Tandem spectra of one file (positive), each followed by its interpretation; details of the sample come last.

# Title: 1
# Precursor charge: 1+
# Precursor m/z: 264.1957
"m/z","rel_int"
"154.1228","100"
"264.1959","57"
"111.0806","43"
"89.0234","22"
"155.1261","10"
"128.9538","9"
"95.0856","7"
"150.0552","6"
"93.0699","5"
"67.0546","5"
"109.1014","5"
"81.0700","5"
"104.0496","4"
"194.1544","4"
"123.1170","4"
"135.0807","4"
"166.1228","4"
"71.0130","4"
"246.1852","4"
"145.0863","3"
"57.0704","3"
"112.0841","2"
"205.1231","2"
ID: Tentative composition C16H26NO2+. Estimated probability 0.51. Elutes at 4.6 min.
Assigned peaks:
264.1959 C16H26NO2+ (precursor)
194.1544 C12H20NO+ (C4H6O lost)
166.1228 C10H16NO+ (C6H10O lost)
154.1228 C9H16NO+
150.0552 C8H8NO2+
135.0807 C9H11O+
123.1170 C9H15+
111.0806 C7H11O+
109.1014 C8H13+
104.0496 C7H6N+
95.0856 C7H11+
93.0699 C7H9+
81.0700 C6H9+
71.0130 C3H3O2+
67.0546 C5H7+

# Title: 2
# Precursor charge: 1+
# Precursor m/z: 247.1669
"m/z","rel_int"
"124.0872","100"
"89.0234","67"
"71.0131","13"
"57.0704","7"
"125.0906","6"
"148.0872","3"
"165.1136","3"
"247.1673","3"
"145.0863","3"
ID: Ion formula C14H24NaO2+; adduct and structure open. This ion alone may not settle the call. Elutes at 4.6 min.

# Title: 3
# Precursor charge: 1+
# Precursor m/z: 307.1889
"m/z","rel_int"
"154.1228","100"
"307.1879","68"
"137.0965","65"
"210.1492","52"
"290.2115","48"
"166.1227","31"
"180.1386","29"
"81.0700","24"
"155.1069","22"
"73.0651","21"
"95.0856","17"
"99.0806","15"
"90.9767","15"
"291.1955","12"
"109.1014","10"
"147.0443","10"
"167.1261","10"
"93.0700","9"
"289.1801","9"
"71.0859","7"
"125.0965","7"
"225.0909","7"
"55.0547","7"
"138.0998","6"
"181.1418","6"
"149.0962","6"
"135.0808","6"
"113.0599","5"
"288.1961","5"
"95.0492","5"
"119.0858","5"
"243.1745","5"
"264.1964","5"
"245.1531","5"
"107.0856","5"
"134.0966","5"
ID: Low-mass fragments fit 155.1069 C9H15O2+, 154.1228 C9H16NO+, 149.0962 C10H13O+, 137.0965 C9H13O+, 135.0808 C9H11O+, 125.0965 C8H13O+, 119.0858 C9H11+, 113.0599 C6H9O2+, 109.1014 C8H13+, 99.0806 C6H11O+, 95.0856 C7H11+, 95.0492 C6H7O+, 93.0700 C7H9+, 81.0700 C6H9+, 73.0651 C4H9O+, 71.0859 C5H11+, 55.0547 C4H7+. No formula scored well. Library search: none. Elutes at 4.6 min.

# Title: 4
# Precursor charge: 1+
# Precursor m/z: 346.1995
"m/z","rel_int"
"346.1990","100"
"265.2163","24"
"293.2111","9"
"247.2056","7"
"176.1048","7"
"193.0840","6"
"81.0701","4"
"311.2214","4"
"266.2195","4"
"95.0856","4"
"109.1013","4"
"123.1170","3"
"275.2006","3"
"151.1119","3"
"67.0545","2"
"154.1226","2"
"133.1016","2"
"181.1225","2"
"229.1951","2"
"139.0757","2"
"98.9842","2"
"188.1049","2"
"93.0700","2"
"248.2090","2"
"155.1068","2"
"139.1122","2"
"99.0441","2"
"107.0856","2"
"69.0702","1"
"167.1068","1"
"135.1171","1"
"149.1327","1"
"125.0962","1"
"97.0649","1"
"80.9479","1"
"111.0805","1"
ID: Tentative composition C18H29NNaO4+. This ion alone may not settle the call. Estimated probability 0.65. Elutes at 4.6 min.
Assigned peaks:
346.1990 C18H29NNaO4+ (precursor)
293.2111 C18H29O3+ (NNaO lost)
275.2006 C18H27O2+ (H2NNaO2 lost)
265.2163 C17H29O2+ (CNNaO2 lost)
247.2056 C17H27O+ (CH2NNaO3 lost)
229.1951 C17H25+
193.0840 C9H14NaO3+
188.1049 C10H15NNaO+
181.1225 C11H17O2+
176.1048 C9H15NNaO+
167.1068 C10H15O2+
155.1068 C9H15O2+
154.1226 C9H16NO+
151.1119 C10H15O+
149.1327 C11H17+
139.1122 C9H15O+
139.0757 C8H11O2+
135.1171 C10H15+
133.1016 C10H13+
125.0962 C8H13O+
123.1170 C9H15+
111.0805 C7H11O+
109.1013 C8H13+
107.0856 C8H11+
99.0441 C5H7O2+
97.0649 C6H9O+
95.0856 C7H11+
93.0700 C7H9+
81.0701 C6H9+
69.0702 C5H9+
67.0545 C5H7+

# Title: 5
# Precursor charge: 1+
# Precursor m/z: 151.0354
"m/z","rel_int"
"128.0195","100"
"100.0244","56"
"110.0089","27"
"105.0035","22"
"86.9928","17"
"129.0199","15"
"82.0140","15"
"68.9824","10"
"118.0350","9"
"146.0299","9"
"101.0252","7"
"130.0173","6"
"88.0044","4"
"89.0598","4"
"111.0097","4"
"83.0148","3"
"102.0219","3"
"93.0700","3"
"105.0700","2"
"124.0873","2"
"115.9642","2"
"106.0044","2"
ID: Probably not a sample metabolite as such: magnesium adduct ion, MgC5H7N2O2+. Estimated probability 0.79. Elutes at 4.6 min.

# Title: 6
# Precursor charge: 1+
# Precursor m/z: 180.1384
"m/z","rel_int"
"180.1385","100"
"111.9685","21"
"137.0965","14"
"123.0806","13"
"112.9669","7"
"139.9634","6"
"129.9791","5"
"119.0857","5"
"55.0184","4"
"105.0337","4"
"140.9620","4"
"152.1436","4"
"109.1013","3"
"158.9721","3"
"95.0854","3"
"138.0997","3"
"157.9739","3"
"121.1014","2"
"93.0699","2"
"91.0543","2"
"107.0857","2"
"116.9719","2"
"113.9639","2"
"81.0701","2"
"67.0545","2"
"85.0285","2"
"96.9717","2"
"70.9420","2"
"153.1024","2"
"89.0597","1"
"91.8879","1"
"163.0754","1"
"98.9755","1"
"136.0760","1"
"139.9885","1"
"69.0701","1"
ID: Ion formula C11H18NO+; adduct and structure open. May be an in-source fragment. Elutes at 4.6 min.

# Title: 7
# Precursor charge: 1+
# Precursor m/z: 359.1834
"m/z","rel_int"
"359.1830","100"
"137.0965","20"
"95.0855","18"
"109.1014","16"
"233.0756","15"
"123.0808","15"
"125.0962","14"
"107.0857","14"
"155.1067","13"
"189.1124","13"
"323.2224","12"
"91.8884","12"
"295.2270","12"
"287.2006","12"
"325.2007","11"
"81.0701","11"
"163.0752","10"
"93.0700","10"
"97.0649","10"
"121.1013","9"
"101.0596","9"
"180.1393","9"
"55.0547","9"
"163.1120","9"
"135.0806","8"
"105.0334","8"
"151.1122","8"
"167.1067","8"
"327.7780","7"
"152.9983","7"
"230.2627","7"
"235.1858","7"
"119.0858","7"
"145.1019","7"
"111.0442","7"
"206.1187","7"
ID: Tentative composition C19H28NaO5+. This ion alone may not settle the call. Estimated probability 0.80. Elutes at 4.6 min.
Assigned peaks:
359.1830 C19H28NaO5+ (precursor)
189.1124 C9H17O4+
167.1067 C10H15O2+
163.1120 C11H15O+
163.0752 C10H11O2+
155.1067 C9H15O2+
151.1122 C10H15O+
145.1019 C11H13+
137.0965 C9H13O+
135.0806 C9H11O+
125.0962 C8H13O+
123.0808 C8H11O+
121.1013 C9H13+
119.0858 C9H11+
111.0442 C6H7O2+
109.1014 C8H13+
107.0857 C8H11+
105.0334 C7H5O+
101.0596 C5H9O2+
97.0649 C6H9O+
95.0855 C7H11+
93.0700 C7H9+
81.0701 C6H9+
55.0547 C4H7+

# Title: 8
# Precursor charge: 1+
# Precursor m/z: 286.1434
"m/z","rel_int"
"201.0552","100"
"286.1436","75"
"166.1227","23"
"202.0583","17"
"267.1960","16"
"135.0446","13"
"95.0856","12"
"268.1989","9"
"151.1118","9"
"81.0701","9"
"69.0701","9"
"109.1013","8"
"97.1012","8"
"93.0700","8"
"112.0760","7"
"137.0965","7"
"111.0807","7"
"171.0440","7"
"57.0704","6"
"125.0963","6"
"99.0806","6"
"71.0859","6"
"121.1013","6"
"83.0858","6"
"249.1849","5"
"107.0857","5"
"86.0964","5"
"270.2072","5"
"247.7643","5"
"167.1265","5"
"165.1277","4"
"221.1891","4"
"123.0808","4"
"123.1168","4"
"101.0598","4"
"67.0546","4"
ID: [M+H]+ of C17H19NO3, probably Piperine, O=C(C=CC=Cc1ccc2c(c1)OCO2)N1CCCCC1. A better scan would help confirm this. Estimated probability 0.74. Elutes at 4.6 min.
Possible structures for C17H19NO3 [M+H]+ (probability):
Piperine, O=C(C=CC=Cc1ccc2c(c1)OCO2)N1CCCCC1, p=74%
O=C(C=CC=Cc1ccc2c(c1)COO2)N1CCCCC1, p=6%
not listed, p=20%
Assigned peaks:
286.1436 C17H20NO3+ (precursor)
201.0552 C12H9O3+ (*C(=O)C=CC=Cc1ccc2c(c1)OCO2)
171.0440 C11H7O2+
166.1227 C10H16NO+ (*C=CC=CC(=O)N1CCCCC1)
165.1277 C11H17O+
151.1118 C10H15O+
137.0965 C9H13O+
135.0446 C8H7O2+
125.0963 C8H13O+
123.1168 C9H15+
123.0808 C8H11O+
121.1013 C9H13+
112.0760 C6H10NO+ (*C(=O)N1CCCCC1)
111.0807 C7H11O+
109.1013 C8H13+
107.0857 C8H11+
101.0598 C5H9O2+
99.0806 C6H11O+
97.1012 C7H13+
95.0856 C7H11+
93.0700 C7H9+
86.0964 C5H12N+ (*N1CCCCC1)
83.0858 C6H11+
81.0701 C6H9+
71.0859 C5H11+
69.0701 C5H9+
67.0546 C5H7+
57.0704 C4H9+
